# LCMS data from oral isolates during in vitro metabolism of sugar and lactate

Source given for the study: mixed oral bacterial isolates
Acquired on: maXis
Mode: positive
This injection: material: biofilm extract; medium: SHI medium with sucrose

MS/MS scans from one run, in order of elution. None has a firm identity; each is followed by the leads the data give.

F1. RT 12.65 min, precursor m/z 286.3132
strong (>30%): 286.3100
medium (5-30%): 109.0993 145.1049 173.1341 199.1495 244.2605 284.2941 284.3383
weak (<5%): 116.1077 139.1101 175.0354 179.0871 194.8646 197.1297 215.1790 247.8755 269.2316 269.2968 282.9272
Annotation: Best ion formula, uncertain: C18H40NO+. This scan alone may not settle the call.

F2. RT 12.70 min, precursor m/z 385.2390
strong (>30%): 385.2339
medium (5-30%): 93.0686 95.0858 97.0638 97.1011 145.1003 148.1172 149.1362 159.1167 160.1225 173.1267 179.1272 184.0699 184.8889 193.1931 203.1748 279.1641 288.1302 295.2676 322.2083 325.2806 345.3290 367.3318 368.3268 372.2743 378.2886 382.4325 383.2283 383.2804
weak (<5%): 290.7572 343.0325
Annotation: By mass alone: 97.1011 C7H13+, 95.0858 C7H11+. No formula scored well. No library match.

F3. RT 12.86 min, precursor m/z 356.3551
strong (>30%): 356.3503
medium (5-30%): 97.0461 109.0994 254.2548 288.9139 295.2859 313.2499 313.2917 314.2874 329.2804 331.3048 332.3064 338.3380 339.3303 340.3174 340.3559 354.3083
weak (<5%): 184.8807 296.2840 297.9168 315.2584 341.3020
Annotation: Fragment formulas: 340.3174 C21H42NO2+, 338.3380 C22H44NO+, 109.0994 C8H13+. Composition C22H46NO2+; not identified further.
